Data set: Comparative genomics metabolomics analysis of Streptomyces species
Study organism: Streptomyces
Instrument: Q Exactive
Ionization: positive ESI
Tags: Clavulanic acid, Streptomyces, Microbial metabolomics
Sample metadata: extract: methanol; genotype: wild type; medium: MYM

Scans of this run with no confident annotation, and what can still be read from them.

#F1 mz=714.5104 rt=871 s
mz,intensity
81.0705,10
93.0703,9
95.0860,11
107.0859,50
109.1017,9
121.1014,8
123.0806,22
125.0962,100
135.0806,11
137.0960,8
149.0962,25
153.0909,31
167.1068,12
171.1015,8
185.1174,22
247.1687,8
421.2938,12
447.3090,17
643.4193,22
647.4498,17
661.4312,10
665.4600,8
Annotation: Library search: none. No confident formula. Fragments with one fitting formula: 171.1015 C9H15O3+, 149.0962 C10H13O+, 137.0960 C9H13O+, 135.0806 C9H11O+, 125.0962 C8H13O+, 123.0806 C8H11O+, 121.1014 C9H13+, 109.1017 C8H13+, 107.0859 C8H11+, 95.0860 C7H11+, 93.0703 C7H9+, 81.0705 C6H9+.

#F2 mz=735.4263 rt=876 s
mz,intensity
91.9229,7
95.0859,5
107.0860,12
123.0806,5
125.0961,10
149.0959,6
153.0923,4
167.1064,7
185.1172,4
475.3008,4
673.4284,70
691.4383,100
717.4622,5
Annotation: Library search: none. No confident formula. Precursor loses CO2 to 691.4383. Fragments with one fitting formula: 149.0959 C10H13O+, 125.0961 C8H13O+, 123.0806 C8H11O+, 107.0860 C8H11+.

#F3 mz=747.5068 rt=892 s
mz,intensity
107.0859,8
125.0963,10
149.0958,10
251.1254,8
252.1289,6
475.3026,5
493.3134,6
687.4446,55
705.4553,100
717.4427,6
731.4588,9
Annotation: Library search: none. No confident formula. Fragments with one fitting formula: 149.0958 C10H13O+, 125.0963 C8H13O+, 107.0859 C8H11+.

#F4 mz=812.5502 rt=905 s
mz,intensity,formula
81.0705,8,C6H9+
91.9215,13,
105.0697,9,C8H9+
107.0859,66,C8H11+
109.0653,11,C7H9O+
109.1015,10,C8H13+
123.0807,24,C8H11O+
125.0963,100,C8H13O+
135.0808,14,C9H11O+
149.0961,56,C10H13O+
153.0905,28,C9H13O2+
163.1122,10,C11H15O+
167.1067,15,C10H15O2+
171.1018,10,C9H15O3+
185.1173,44,C10H17O3+
247.1698,18,C16H23O2+
293.2114,13,C18H29O3+
417.2981,8,
443.3191,8,
477.3211,54,C28H45O6+
653.4337,8,
671.4478,8,
Annotation: Likely formula C44H74O12 ([M+NH4]+, ion C44H78NO12+). Confidence 0.75.
Ranked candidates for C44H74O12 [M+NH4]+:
- COC(=O)C(C)C1OC(CC2CC(OC)C(C)C3(O2)OC(C)(C2CCC(C)(C4OC(C5OC(COC(C)=O)(OC)C(C)CC5C)CC4C)O2)CC3C)CCC1C 11%
- COC1CC(CC2CCC(C)C(C(C)C(=O)O)O2)OC2(OC(C)(C3CCC(C)(C4OC(C5OC(O)(COC(=O)C(C)C)C(C)CC5C)CC4C)O3)CC2C)C1C 6%
- something else 83%

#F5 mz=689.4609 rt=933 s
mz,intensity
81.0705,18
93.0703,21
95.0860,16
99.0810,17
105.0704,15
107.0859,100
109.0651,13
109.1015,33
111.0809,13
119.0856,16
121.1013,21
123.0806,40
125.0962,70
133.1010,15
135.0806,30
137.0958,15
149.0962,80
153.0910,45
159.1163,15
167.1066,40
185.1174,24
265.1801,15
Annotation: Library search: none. No confident formula. Fragments with one fitting formula: 149.0962 C10H13O+, 137.0958 C9H13O+, 135.0806 C9H11O+, 133.1010 C10H13+, 125.0962 C8H13O+, 123.0806 C8H11O+, 121.1013 C9H13+, 119.0856 C9H11+, 111.0809 C7H11O+, 109.1015 C8H13+, 109.0651 C7H9O+, 107.0859 C8H11+, 105.0704 C8H9+, 99.0810 C6H11O+, 95.0860 C7H11+, 93.0703 C7H9+, 81.0705 C6H9+.

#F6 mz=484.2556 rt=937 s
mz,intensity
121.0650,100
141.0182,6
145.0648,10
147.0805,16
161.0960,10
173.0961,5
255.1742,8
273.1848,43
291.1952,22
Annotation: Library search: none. No confident formula. Fragments with one fitting formula: 141.0182 C6H5O4+, 121.0650 C8H9O+.

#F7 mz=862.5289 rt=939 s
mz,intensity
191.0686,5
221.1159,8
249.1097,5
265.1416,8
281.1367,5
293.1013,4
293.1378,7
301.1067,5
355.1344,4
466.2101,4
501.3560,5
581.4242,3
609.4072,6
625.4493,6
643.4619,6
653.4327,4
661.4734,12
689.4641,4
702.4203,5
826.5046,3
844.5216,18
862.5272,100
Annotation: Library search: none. No confident formula. Precursor loses H2O to 844.5216.

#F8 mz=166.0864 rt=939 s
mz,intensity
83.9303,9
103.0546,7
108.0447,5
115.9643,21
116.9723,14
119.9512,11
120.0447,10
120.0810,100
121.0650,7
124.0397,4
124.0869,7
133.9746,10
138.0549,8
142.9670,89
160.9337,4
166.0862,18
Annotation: Composition C9H12NO2+; not identified further. Some main peaks are unassigned, so the spectrum may be mixed.

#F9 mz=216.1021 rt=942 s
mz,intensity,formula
70.0658,8,C4H8N+
126.0914,24,
128.0344,7,
143.0857,8,C11H11+ (C2H3NO2 lost)
145.0891,12,C10H11N+•
146.0604,19,C9H8NO+ (C4H6O lost)
151.9393,18,
156.0569,10,C11H8O+•
158.0602,15,C10H8NO+ (C3H6O lost)
160.1120,9,C11H14N+ (C2O2 lost)
161.0467,9,C9H7NO2+•
170.0812,8,
170.0961,13,C12H12N+ (CH2O2 lost)
170.1182,13,
171.0803,8,C12H11O+ (CH3NO lost)
173.0839,8,C11H11NO+•
188.0704,7,C11H10NO2+ (C2H4 lost)
188.1066,9,C12H14NO+ (CO lost)
198.0921,14,C13H12NO+ (H2O lost)
198.1127,33,
201.0784,11,C12H11NO2+•
216.1021,100,C13H14NO2+ (precursor)
Annotation: Likely formula C13H13NO2 ([M+H]+, ion C13H14NO2+). Confidence 0.84.
Ranked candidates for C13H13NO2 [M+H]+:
- C#Cc1ccccc1NC(=O)CCC(C)=O (in silico) 21%
- something else 79%

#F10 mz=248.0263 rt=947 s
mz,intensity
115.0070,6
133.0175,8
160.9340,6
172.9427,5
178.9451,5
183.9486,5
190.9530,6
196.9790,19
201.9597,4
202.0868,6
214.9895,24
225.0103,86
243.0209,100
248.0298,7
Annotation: Likely metal adduct ion. Confidence 0.53.

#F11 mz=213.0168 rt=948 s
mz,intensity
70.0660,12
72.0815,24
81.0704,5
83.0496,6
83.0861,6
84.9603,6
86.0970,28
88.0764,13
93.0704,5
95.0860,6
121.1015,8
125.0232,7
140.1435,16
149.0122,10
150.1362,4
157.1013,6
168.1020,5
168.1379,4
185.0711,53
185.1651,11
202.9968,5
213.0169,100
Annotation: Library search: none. No confident formula. Fragments with one fitting formula: 125.0232 C6H5O3+.

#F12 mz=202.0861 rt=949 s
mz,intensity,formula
72.0451,13,C3H6NO+
96.0448,38,C5H6NO+
98.0604,13,C5H8NO+
112.0396,23,C5H6NO2+ (C7H6 lost)
113.0236,18,
114.0553,29,C5H8NO2+ (C7H4 lost)
124.0395,26,C6H6NO2+ (C6H6 lost)
125.0235,19,
129.0700,7,C10H9+ (C2H3NO2 lost)
130.0652,12,C9H8N+ (C3H4O2 lost)
131.0730,10,C9H9N+•
142.0499,48,
146.0598,8,C9H8NO+ (C3H4O lost)
146.0958,14,C10H12N+ (C2O2 lost)
147.0806,8,C10H11O+ (C2HNO lost)
156.0806,8,C11H10N+ (CH2O2 lost)
157.0648,12,C11H9O+ (CH3NO lost)
159.0681,7,C10H9NO+•
160.0606,18,
174.0910,7,C11H12NO+ (CO lost)
184.0757,9,C12H10NO+ (H2O lost)
202.0862,100,C12H12NO2+ (precursor)
Annotation: Likely formula C12H11NO2 ([M+H]+, ion C12H12NO2+). A better scan would help confirm this. Confidence 0.80.

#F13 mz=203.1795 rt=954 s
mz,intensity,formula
79.0547,4,C6H7+
81.0705,16,C6H9+
86.0971,8,
91.0546,8,C7H7+
93.0702,11,C7H9+
95.0860,41,C7H11+
105.0702,45,C8H9+ (C7H14 lost)
107.0860,19,C8H11+ (C7H12 lost)
109.1016,25,C8H13+ (C7H10 lost)
119.0858,35,C9H11+ (C6H12 lost)
121.0762,32,
121.1014,14,C9H13+ (C6H10 lost)
123.1171,6,C9H15+ (C6H8 lost)
133.1014,29,C10H13+ (C5H10 lost)
144.0808,100,
147.1168,55,C11H15+ (C4H8 lost)
161.0015,7,
161.1324,26,C12H17+ (C3H6 lost)
175.1482,8,C13H19+ (C2H4 lost)
203.1795,88,C15H23+ (precursor)
Annotation: Composition C15H23+; not identified further. Confidence 1.00.

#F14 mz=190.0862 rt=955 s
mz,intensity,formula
91.0546,22,C7H7+ (C4H5NO2 lost)
105.0704,24,C8H9+ (C3H3NO2 lost)
107.0860,17,C8H11+ (C3HNO2 lost)
109.0287,18,C6H5O2+ (C5H7N lost)
109.1015,30,
109.9035,12,
118.0654,15,C8H8N+ (C3H4O2 lost)
120.0808,23,C8H10N+ (C3H2O2 lost)
121.0649,13,C8H9O+ (C3H3NO lost)
122.0603,19,C7H8NO+ (C4H4O lost)
128.0193,20,
132.0802,16,C9H10N+ (C2H2O2 lost)
136.0754,13,C8H10NO+ (C3H2O lost)
141.9586,13,
146.0598,58,C9H8NO+ (C2H4O lost)
146.0963,100,C10H12N+ (CO2 lost)
150.0557,14,C8H8NO2+ (C3H4 lost)
150.0914,13,
164.1068,22,
168.9404,21,
174.0545,18,C10H8NO2+ (CH4 lost)
174.0919,27,
Annotation: Likely formula C11H11NO2 ([M+H]+, ion C11H12NO2+). Confidence 0.83.
